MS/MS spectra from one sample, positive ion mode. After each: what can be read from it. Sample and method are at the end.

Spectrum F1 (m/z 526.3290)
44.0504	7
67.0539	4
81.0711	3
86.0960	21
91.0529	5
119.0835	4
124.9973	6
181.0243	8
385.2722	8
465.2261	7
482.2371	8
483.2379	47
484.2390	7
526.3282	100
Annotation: Fragments with one fitting formula: 86.0960 C5H12N+, 67.0539 C5H7+, 44.0504 C2H6N+. Formula: undetermined. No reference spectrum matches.

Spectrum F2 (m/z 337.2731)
55.0543	64 "C4H7+"
57.0343	43 "C3H5O+"
57.0697	17 "C4H9+"
67.0547	100 "C5H7+"
69.0701	59 "C5H9+"
79.0542	24 "C6H7+"
81.0697	65 "C6H9+"
95.0857	77 "C7H11+"
107.0864	17 "C8H11+"
109.1025	25
123.1169	22 "C9H15+"
133.1002	23 "C10H13+"
147.1148	16
337.2710	71 "precursor"
Annotation: Tentatively the lipid MG 18:2 (C21H38O4, [M+H-H2O]+).

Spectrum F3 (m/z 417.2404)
67.0544	14 "C5H7+"
81.0699	42 "C6H9+"
83.0853	9 "C6H11+"
93.0697	13 "C7H9+"
95.0856	21 "C7H11+"
98.9837	25 "H4O4P+"
109.1011	15 "C8H13+"
121.1021	14 "C9H13+"
123.1154	15 "C9H15+"
153.0547	13 "C8H9O3+"
155.0098	100 "C3H8O5P+"
175.1483	10 "C13H19+"
245.2256	25 "C18H29+"
263.2356	34 "C18H31O+"
Annotation: Best ion formula, uncertain: C21H38O6P+.
Ranked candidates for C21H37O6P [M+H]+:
  0.43 CPA(18:2(9Z,12Z)/0:0), CCCCCC=CCC=CCCCCCCCC(=O)OCC1COP(=O)(O)O1
  0.57 not listed

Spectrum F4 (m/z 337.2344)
55.0550	93 "C4H7+"
57.0707	82 "C4H9+"
67.0549	69 "C5H7+"
69.0699	97 "C5H9+"
71.0868	52
81.0694	77 "C6H9+"
83.0857	33 "C6H11+"
93.0697	41 "C7H9+"
95.0855	100 "C7H11+"
97.0999	91 "C7H13+"
123.1152	34
133.1003	46 "C10H13+"
137.1323	31 "C10H17+"
337.2312	62 "precursor"
Annotation: Best ion formula, uncertain: C18H34NaO4+.

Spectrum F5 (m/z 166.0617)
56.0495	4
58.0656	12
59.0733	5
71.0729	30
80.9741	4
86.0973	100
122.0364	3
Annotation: Fragments with one fitting formula: 86.0973 C5H12N+, 58.0656 C3H8N+. Tentative formulas, best first: C5H13NO3P+ 0.24. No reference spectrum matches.

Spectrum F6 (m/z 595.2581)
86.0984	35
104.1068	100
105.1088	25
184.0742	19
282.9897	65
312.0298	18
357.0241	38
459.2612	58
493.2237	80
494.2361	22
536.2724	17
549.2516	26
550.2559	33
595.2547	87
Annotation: Precursor loses CH2O2 to 549.2516. Fragments with one fitting formula: 104.1068 C5H14NO+. Tentative formulas, best first: C31H39N4O6S+ 0.09. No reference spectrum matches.

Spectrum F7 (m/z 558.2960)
71.0717	4
86.0970	7 "C5H12N+"
104.1076	100 "C5H14NO+"
262.0784	2
381.1545	2
499.2212	46 "C23H41KO7P+"
500.2143	3
558.2907	28 "precursor"
Annotation: Tentatively the lipid LPC 18:2 (C26H50NO7P, [M+K]+).

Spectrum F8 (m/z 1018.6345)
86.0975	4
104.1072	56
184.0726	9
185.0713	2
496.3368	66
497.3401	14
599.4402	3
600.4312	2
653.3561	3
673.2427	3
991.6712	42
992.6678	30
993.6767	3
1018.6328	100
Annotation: Fragments with one fitting formula: 104.1072 C5H14NO+, 86.0975 C5H12N+. Formula: undetermined. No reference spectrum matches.

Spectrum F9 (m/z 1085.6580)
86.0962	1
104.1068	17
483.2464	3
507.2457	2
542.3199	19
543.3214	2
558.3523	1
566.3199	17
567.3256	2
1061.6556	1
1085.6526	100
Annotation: Fragments with one fitting formula: 104.1068 C5H14NO+, 86.0962 C5H12N+. Formula: undetermined. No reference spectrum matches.

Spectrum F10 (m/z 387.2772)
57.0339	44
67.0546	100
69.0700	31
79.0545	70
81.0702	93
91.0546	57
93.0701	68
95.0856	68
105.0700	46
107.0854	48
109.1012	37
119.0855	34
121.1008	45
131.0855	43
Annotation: Fragments with one fitting formula: 131.0855 C10H11+, 121.1008 C9H13+, 119.0855 C9H11+, 109.1012 C8H13+, 107.0854 C8H11+, 105.0700 C8H9+, 95.0856 C7H11+, 93.0701 C7H9+, 91.0546 C7H7+, 81.0702 C6H9+, 79.0545 C6H7+, 69.0700 C5H9+, 67.0546 C5H7+, 57.0339 C3H5O+. Formula: undetermined. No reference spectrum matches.

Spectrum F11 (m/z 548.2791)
120.9661	3
145.9974	2
385.2727	2
407.2545	3
425.2658	3
487.2213	18 "C25H37NaO6P+"
505.2318	100 "C25H39NaO7P+"
506.2360	8
548.2743	34 "precursor"
Annotation: Probably LPE 22:6, C27H44NO7P, as [M+Na]+.

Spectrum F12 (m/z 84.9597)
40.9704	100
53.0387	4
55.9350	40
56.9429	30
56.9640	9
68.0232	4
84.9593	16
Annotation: Reads as inorganic or metal-containing ion.

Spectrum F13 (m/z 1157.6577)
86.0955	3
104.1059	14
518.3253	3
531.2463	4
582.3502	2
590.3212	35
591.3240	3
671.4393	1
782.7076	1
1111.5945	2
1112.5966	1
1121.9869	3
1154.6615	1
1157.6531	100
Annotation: Fragments with one fitting formula: 104.1059 C5H14NO+, 86.0955 C5H12N+. Formula: undetermined. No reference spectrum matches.

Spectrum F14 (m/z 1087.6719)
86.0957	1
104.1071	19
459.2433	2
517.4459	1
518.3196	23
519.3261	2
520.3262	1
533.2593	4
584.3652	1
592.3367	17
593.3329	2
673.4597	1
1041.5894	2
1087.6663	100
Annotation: Fragments with one fitting formula: 104.1071 C5H14NO+, 86.0957 C5H12N+. Formula: undetermined. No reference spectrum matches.

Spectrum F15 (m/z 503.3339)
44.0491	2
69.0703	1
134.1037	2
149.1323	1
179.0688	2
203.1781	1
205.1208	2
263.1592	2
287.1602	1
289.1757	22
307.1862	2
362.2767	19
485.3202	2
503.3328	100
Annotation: Precursor loses H2O to 485.3202. Fragments with one fitting formula: 149.1323 C11H17+, 69.0703 C5H9+, 44.0491 C2H6N+. Formula: undetermined. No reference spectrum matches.

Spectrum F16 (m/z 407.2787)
125.0586	30 "C7H9O2+"
133.1006	18 "C10H13+"
143.0721	22
145.1009	22 "C11H13+"
189.1624	21 "C14H21+"
213.1621	34 "C16H21+"
231.1740	36 "C16H23O+"
239.1644	31 "C14H23O3+"
249.1823	100
335.2364	19 "C24H31O+"
353.2448	54 "C24H33O2+"
371.2594	39 "C24H35O3+"
389.2668	85 "C24H37O4+"
407.2805	29 "precursor"
Annotation: Ion C24H39O5+, likely [M+H]+ of C24H38O5; structure open.

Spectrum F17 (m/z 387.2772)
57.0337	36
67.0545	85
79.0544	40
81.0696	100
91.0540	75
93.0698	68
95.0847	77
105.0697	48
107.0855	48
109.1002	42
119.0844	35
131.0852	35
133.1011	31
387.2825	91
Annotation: Fragments with one fitting formula: 133.1011 C10H13+, 131.0852 C10H11+, 107.0855 C8H11+, 105.0697 C8H9+, 93.0698 C7H9+, 91.0540 C7H7+, 81.0696 C6H9+, 79.0544 C6H7+, 67.0545 C5H7+, 57.0337 C3H5O+. Formula: undetermined. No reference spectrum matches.

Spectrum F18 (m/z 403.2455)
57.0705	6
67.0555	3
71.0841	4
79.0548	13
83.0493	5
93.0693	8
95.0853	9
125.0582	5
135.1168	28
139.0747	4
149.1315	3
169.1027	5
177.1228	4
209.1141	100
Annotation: Fragments with one fitting formula: 135.1168 C10H15+, 95.0853 C7H11+, 93.0693 C7H9+, 79.0548 C6H7+, 57.0705 C4H9+. Formula: undetermined. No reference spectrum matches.

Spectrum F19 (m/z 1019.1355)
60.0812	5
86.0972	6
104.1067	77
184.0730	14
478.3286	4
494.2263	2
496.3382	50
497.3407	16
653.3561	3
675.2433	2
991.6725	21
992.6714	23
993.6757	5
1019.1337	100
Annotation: Fragments with one fitting formula: 104.1067 C5H14NO+, 86.0972 C5H12N+, 60.0812 C3H10N+. Formula: undetermined. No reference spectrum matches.

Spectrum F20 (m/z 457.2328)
81.0694	2 "C6H9+"
95.0855	3 "C7H11+"
109.1008	2 "C8H13+"
120.9658	18
135.1170	1 "C10H15+"
137.1323	2 "C10H17+"
147.1146	2
176.9912	3 "C3H7NaO5P+"
195.0014	13 "C3H9NaO6P+"
337.2718	30 "C19H38NaO3+"
359.2523	6 "C21H36NaO3+"
377.2661	8 "C21H38NaO4+"
439.2202	14 "C21H37NaO6P+"
457.2311	100 "precursor"
Annotation: Tentatively the lipid LPA 18:2 (C21H39O7P, [M+Na]+).

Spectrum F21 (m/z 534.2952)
86.0952	10 "C5H12N+"
104.1071	100 "C5H14NO+"
475.2204	34 "C21H41KO7P+"
534.2926	13 "precursor"
Annotation: Probably LPC 16:0, C24H50NO7P, as [M+K]+.

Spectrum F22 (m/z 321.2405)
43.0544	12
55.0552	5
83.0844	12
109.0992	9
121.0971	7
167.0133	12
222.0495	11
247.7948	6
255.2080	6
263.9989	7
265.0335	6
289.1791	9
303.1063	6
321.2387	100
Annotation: Fragments with one fitting formula: 83.0844 C6H11+, 55.0552 C4H7+, 43.0544 C3H7+. Formula: undetermined. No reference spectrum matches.

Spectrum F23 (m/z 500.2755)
104.1073	9 "C5H14NO+"
120.9665	3
145.9971	3
164.0051	2
176.9902	3
195.0033	4
337.2709	5
359.2536	3
439.2224	16 "C21H37NaO6P+"
441.2346	2
457.2312	100 "C21H39NaO7P+"
458.2345	7
500.2779	24 "precursor"
Annotation: Tentatively the lipid LPE 18:2 (C23H44NO7P, [M+Na]+).

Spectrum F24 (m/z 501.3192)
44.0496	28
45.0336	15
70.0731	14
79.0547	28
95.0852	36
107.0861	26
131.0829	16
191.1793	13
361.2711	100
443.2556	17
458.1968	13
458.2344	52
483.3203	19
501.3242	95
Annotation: Fragments with one fitting formula: 107.0861 C8H11+, 95.0852 C7H11+, 79.0547 C6H7+, 45.0336 C2H5O+, 44.0496 C2H6N+. Formula: undetermined. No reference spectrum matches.

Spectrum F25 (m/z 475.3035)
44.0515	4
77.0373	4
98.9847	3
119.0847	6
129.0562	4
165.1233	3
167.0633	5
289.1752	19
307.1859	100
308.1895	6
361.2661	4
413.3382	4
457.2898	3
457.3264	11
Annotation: Formula: undetermined. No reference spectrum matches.

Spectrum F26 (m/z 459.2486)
57.0334	4
57.0704	8 "C4H9+"
71.0861	6 "C5H11+"
83.0867	3
85.1011	3
95.0852	4
97.1011	3
146.9812	100 "C2H5NaO4P+"
257.2461	3
313.2724	52 "C19H37O3+"
314.2778	4
335.2555	3
459.2464	21 "precursor"
Annotation: Best ion formula, uncertain: C21H41NaO7P+.
Ranked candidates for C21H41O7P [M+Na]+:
  0.12 CCCCCCCCCCCCCCCC(=O)OCC(O)COP1(=O)OCCO1 (in silico)
  0.88 not listed

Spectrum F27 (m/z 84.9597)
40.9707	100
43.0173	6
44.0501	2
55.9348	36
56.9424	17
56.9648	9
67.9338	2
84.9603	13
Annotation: Reads as inorganic or metal-containing ion.

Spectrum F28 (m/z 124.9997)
45.0342	77 "C2H5O+"
62.9628	6
80.9737	90 "H2O3P+"
81.0063	2
81.0532	9
98.9835	100 "H4O4P+"
Annotation: Ion C2H6O4P+, likely [M+H]+ of C2H5O4P; structure open.
Ranked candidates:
  0.39 O=P1(O)OCCO1 as [M+H]+
  0.08 2-Hydroxyethyl phosphate, O=P(O)(O)OCCO as [M+H-H2O]+
  0.53 not listed

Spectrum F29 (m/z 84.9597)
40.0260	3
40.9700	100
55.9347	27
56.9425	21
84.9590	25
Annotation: Reads as inorganic or metal-containing ion.

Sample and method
Species: Homo sapiens
Mass spectrometer: 6545 Q-TOF LC/MS
Title: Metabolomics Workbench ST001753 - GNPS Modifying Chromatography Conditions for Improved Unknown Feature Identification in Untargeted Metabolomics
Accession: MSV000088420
